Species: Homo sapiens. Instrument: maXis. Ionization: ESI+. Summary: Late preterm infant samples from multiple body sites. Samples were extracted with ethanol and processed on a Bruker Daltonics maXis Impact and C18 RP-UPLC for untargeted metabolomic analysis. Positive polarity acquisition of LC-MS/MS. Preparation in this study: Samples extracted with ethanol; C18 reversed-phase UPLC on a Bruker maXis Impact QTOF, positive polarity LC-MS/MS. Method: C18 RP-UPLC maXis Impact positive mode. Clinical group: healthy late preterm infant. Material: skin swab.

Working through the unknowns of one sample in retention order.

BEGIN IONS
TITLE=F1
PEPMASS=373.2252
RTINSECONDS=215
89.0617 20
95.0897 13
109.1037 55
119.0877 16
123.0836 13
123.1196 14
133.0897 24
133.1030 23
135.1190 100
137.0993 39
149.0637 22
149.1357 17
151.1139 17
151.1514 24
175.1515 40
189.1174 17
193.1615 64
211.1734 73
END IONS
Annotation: Tentative composition C19H33O7+. This scan alone may not settle the call. Much of the strong signal is not assigned to this ion.

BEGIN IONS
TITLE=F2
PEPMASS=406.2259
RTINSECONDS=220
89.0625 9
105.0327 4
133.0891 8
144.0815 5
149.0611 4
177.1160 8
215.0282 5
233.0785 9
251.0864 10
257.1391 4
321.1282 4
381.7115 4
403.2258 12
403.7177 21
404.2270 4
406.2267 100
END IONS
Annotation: Tentative composition C22H32NO6+. The call may need more than this one scan.

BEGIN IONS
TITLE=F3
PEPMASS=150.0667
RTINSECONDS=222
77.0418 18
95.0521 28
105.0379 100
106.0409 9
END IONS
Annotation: Likely formula C7H7N3O ([M+H]+, ion C7H8N3O+). Much of the strong signal is not assigned to this ion.

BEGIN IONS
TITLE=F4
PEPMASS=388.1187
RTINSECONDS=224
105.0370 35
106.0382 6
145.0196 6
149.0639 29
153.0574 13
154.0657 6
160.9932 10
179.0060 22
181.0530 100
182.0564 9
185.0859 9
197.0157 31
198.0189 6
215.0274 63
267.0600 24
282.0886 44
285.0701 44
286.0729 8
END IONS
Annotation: Ranked ion formulas (unconfirmed): C15H22N3O7S+ 0.09. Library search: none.

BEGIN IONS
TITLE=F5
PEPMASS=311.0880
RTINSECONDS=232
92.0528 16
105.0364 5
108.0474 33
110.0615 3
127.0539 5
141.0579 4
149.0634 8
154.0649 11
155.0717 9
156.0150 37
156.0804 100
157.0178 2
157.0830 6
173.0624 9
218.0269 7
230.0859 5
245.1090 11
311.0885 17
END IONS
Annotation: Ranked ion formulas (unconfirmed): C14H19N2O2S2+ 0.30. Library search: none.

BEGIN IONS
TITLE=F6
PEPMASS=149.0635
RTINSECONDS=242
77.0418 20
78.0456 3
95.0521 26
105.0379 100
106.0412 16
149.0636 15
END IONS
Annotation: Ranked ion formulas (unconfirmed): C6H13O2S+ 0.23. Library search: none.

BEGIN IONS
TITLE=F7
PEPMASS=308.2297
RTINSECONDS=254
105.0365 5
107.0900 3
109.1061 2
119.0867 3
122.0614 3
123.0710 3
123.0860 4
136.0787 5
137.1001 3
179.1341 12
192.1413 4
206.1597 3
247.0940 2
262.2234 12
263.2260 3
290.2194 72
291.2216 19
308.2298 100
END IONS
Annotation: Mass differences fit H2O to 290.2194, CH2O2 to 262.2234. No formula scored well. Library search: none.

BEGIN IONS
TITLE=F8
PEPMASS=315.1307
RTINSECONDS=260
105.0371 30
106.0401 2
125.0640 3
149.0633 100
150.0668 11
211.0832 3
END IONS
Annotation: Tentative composition C17H19N2O4+. This scan alone may not settle the call. Much of the strong signal is not assigned to this ion.

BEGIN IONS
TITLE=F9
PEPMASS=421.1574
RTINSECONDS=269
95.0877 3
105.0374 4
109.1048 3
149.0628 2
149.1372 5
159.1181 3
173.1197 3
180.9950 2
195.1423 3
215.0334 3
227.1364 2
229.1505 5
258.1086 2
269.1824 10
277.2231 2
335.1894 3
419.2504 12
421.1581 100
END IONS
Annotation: Tentative composition C23H26NaO6+. This ion alone may not settle the call.

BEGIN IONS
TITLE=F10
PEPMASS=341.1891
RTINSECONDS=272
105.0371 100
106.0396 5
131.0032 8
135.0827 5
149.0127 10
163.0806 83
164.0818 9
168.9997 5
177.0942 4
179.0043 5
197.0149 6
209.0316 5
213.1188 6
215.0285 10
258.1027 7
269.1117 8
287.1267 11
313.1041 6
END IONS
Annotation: Ranked ion formulas (unconfirmed): C17H29N2O3S+ 0.11. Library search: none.

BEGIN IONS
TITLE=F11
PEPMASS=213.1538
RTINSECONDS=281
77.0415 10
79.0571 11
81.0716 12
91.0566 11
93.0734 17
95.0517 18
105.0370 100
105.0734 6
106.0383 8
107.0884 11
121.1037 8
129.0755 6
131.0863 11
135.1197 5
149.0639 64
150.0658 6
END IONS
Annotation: No formula scored well. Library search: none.

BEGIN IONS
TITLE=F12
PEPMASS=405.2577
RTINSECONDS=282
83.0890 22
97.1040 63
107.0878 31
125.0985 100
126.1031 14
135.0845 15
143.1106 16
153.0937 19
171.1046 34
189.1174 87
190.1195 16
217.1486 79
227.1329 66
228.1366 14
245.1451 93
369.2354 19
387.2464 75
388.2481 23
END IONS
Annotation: Mass differences fit H2O to 387.2464, 2 H2O to 369.2354. No formula scored well. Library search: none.

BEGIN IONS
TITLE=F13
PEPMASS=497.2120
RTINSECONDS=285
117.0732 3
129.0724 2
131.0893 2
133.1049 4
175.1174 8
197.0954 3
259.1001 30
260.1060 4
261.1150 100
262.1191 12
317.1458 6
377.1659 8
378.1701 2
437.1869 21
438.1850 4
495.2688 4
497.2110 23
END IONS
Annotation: Ranked ion formulas (unconfirmed): C27H33N2O5S+ 0.08. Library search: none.

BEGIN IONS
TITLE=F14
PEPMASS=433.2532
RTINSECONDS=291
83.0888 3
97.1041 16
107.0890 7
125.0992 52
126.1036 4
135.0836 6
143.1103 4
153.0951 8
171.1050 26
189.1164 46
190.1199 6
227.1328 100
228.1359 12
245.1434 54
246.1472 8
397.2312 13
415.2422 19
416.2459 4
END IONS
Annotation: Mass differences fit H2O to 415.2422, 2 H2O to 397.2312. No formula scored well. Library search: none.

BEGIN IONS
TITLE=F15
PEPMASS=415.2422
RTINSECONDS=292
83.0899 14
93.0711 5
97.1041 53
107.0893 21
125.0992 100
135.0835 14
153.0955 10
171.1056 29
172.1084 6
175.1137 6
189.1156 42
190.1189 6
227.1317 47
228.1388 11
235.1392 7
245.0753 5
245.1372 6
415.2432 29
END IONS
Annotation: Tentative composition C23H36NaO5+. This ion alone may not settle the call. Much of the strong signal is not assigned to this ion.

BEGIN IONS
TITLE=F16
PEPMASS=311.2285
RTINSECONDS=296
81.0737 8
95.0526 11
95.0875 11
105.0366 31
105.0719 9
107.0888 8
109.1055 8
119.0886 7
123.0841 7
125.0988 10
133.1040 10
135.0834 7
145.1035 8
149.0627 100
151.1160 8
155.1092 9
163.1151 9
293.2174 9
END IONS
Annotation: By mass alone: 95.0875 C7H11+. No formula scored well. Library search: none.

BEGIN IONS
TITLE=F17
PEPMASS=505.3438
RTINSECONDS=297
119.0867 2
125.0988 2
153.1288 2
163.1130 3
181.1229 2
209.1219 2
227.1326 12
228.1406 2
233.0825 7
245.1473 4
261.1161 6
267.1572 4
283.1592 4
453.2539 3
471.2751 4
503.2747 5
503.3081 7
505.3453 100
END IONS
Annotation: No formula scored well. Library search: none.

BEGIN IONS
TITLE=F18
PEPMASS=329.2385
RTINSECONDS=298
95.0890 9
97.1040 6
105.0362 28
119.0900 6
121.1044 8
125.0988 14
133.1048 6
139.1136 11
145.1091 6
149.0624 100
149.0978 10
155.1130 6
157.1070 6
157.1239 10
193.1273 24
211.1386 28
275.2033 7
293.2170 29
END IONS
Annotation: Mass differences fit 2 H2O to 293.2170. By mass alone: 139.1136 C9H15O+. No formula scored well. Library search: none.

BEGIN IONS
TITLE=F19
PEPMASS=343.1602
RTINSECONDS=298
105.0361 100
106.0359 4
107.0875 5 C8H11+
123.0809 6 C8H11O+
137.0977 4 C9H13O+
147.1198 4
149.0641 8
150.0682 4
159.1207 4
163.0790 98
163.1132 5 C11H15O+ (C9H9ClN2 lost)
164.0808 9
179.0747 10
193.1278 6
211.1354 8
247.0905 4 C15H16ClO+ (C5H8N2 lost)
285.1101 8
293.2167 6
END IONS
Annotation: Tentative composition C20H24ClN2O+. This scan alone may not settle the call. Estimated probability 0.67.

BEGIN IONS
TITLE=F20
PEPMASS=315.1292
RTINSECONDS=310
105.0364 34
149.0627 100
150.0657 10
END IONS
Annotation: Ranked ion formulas (unconfirmed): C16H19N4OS+ 0.10. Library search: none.

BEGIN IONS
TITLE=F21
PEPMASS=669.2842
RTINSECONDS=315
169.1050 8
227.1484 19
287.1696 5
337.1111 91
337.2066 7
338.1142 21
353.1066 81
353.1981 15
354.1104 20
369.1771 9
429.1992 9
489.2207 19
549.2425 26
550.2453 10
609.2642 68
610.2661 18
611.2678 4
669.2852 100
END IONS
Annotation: Mass differences fit C2H4O2 to 609.2642, C6H12O6 to 489.2207. No formula scored well. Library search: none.

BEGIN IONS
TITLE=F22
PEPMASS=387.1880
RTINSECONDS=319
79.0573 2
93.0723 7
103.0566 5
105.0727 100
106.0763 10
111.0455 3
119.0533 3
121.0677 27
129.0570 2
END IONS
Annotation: Tentative composition C19H28N2NaO5+. This ion alone may not settle the call. Much of the strong signal is not assigned to this ion.

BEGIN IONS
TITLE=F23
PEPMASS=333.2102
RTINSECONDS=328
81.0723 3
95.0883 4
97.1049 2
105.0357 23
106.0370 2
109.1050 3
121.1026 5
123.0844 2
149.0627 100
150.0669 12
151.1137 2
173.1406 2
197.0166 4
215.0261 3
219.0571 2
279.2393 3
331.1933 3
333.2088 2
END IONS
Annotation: Tentative composition C20H29O4+. This scan alone may not settle the call. Much of the strong signal is not assigned to this ion.

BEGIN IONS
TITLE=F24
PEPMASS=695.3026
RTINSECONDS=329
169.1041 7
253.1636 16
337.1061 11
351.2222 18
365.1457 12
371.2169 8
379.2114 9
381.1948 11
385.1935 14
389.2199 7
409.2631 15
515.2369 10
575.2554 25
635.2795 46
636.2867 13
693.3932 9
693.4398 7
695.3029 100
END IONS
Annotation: Mass differences fit C2H4O2 to 635.2795, C6H12O6 to 515.2369. No formula scored well. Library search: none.

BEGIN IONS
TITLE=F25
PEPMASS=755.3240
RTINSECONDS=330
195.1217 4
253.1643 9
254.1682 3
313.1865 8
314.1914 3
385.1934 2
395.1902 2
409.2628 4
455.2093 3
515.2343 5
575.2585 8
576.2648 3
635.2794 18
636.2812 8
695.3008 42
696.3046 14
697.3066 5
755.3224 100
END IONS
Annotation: Mass differences fit C2H4O2 to 695.3008, C6H12O6 to 575.2585. No formula scored well. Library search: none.
